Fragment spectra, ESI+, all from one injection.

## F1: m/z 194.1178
> 58.0656 (184) "C3H8N+"
> 89.0598 (21)
> 107.0491 (25) "C7H7O+ loss of C4H9NO"
> 135.0442 (535) "C8H7O2+ loss of C3H9N"
> 136.0478 (22)
> 194.1178 (999) "precursor"
ID: C11H16NO2+; most likely C11H16NO2 as [M]+. No structure assigned. (p = 0.88). Eluted at 170 s.
Chance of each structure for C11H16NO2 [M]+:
(4-carboxyphenyl)methyl-trimethylazanium, C[N+](C)(C)Cc1ccc(C(=O)O)cc1 (0.57)
(3-carboxyphenyl)methyl-trimethylazanium, C[N+](C)(C)Cc1cccc(C(=O)O)c1 (0.06)
other (0.37)

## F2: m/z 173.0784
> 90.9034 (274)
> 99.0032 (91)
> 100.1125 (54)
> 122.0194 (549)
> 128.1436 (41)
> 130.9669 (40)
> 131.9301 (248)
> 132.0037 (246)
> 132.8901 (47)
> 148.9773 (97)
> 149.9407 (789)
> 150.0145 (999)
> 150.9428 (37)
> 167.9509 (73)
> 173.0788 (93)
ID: Composition C6H14NaO4+; not identified further. Another ion of the same compound would help confirm this. Much of the strong signal is not assigned to this ion. Eluted at 170 s.

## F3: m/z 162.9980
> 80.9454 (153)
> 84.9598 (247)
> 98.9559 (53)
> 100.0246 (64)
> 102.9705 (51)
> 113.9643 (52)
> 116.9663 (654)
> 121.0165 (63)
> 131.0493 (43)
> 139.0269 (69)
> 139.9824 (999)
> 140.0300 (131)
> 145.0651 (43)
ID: Likely inorganic or metal-containing ion. (p = 0.80). Eluted at 171 s.

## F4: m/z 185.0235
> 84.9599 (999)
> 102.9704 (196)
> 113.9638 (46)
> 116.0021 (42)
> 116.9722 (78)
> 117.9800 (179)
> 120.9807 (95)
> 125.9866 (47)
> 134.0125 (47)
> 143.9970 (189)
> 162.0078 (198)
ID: Probably not a sample metabolite as such: calcium adduct ion, CaC5H9N2O3+. (p = 0.93). Eluted at 172 s.

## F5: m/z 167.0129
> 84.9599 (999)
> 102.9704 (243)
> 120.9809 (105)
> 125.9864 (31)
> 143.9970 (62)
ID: Likely inorganic or metal-containing ion. (p = 0.80). Eluted at 173 s.

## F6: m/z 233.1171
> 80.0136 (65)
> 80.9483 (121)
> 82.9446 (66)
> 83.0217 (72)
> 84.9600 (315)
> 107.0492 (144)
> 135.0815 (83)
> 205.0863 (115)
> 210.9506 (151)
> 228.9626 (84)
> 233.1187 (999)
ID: Composition C14H17O3+; not identified further. A better scan would help confirm this. Eluted at 173 s.

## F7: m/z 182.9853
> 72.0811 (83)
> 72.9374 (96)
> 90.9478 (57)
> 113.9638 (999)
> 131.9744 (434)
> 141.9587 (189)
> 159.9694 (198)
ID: Likely inorganic or metal-containing ion. (p = 0.80). Eluted at 175 s.

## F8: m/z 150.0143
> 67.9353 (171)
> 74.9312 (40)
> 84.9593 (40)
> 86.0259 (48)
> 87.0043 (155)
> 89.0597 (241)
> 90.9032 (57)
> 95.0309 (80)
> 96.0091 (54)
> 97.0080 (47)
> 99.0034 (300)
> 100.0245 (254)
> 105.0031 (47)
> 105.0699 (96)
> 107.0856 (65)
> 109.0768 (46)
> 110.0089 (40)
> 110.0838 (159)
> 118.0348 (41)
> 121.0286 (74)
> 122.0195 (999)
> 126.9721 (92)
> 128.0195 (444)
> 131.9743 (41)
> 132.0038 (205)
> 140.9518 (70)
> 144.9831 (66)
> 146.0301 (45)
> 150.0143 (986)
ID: Mass differences fit H2O to 132.0038, CO to 122.0195. Eluted at 175 s.

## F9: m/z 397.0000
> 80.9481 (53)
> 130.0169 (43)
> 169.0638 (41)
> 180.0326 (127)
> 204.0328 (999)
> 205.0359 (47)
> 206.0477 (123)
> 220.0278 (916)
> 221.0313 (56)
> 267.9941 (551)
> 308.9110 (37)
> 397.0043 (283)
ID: Tentative formulas, best first: C11H13N2O10S2+ (score 0.26, explains 95%); C13H10N4O7PS+ (score 0.15, explains 91%). Eluted at 177 s.

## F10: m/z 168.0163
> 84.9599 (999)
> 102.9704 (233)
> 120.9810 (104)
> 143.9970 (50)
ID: Likely inorganic or metal-containing ion. (p = 0.80). Eluted at 177 s.

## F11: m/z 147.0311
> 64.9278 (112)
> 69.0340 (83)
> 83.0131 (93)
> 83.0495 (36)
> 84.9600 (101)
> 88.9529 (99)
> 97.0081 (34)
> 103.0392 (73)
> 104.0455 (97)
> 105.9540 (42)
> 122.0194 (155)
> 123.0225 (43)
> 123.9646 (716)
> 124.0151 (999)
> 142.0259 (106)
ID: Low-mass fragments fit 83.0131 C4H3O2+, 69.0340 C4H5O+. Eluted at 178 s.

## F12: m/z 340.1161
> 250.0832 (20)
> 296.1253 (609) "C16H19NNaO3+ loss of CO2"
> 297.1277 (67)
> 314.1357 (74)
> 340.1163 (999) "precursor"
ID: C17H19NNaO5+; most likely C17H19NO5 as [M+Na]+. No structure assigned. Another ion of the same compound would help confirm this. (p = 0.76). Eluted at 179 s.

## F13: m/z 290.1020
> 80.9482 (175)
> 103.9899 (21)
> 123.1174 (24)
> 200.1069 (83) "C13H14NO+ loss of C2H2O4"
> 228.1034 (102)
> 238.7418 (27)
> 254.9063 (30)
> 272.0919 (449) "C15H14NO4+ loss of H2O"
> 273.0960 (28)
> 290.1024 (999) "precursor"
ID: C15H16NO5+; most likely C15H15NO5 as [M+H]+. No structure assigned. (p = 0.83). Eluted at 180 s.

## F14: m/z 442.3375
> 57.0340 (49) "C3H5O+"
> 59.0497 (999) "C3H7O+"
> 80.9482 (118)
> 117.0912 (407) "C6H13O2+"
> 123.1169 (34)
> 175.1335 (118) "C9H19O3+"
> 202.1076 (41) "C9H16NO4+"
> 233.1759 (37)
ID: [M+NH4]+ of C21H44O8, probably PPG (7), CC(O)COC(C)COC(C)COC(C)COC(C)COC(C)COC(C)CO. Likely class: Organooxygen compounds. (p = 0.84). Eluted at 180 s.
Chance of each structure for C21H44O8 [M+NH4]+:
PPG (7), CC(O)COC(C)COC(C)COC(C)COC(C)COC(C)COC(C)CO (0.84)
CC(O)COCC(C)OCC(C)OCC(C)OCC(C)OCC(C)OCC(C)O (0.03)
other (0.13)

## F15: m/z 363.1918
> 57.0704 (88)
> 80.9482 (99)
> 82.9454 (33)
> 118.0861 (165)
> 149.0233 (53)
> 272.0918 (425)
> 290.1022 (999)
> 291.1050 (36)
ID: Low-mass fragments fit 118.0861 C5H12NO2+, 57.0704 C4H9+. Tentative formulas, best first: C19H27N2O5+ (score 0.13, explains 50%). Eluted at 180 s.

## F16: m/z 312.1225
> 73.0287 (61) "C3H5O2+"
> 80.9480 (327)
> 82.9450 (57)
> 89.0600 (61)
> 108.0445 (67) "C6H6NO+"
> 156.0117 (216)
> 156.0768 (321)
> 157.0805 (71)
> 169.0377 (50)
> 212.0715 (48) "C13H10NO2+"
> 240.1022 (92) "C15H14NO2+ loss of C3H4O2"
> 248.9003 (80)
> 266.0809 (343) "C16H12NO3+ loss of C2H6O"
> 284.0916 (586) "C16H14NO4+ loss of C2H4"
> 288.9272 (72)
> 312.1226 (999) "precursor"
ID: C18H18NO4+; most likely C18H17NO4 as [M+H]+. No structure assigned. A better scan would help confirm this. (p = 0.87). Eluted at 181 s.

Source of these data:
Instrument: Q Exactive
Preparation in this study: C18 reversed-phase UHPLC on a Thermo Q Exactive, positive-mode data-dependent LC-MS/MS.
Run type: standard
Material: standard mix
Method: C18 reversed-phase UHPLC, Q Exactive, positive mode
Dataset: EMP 500 Metabolomics
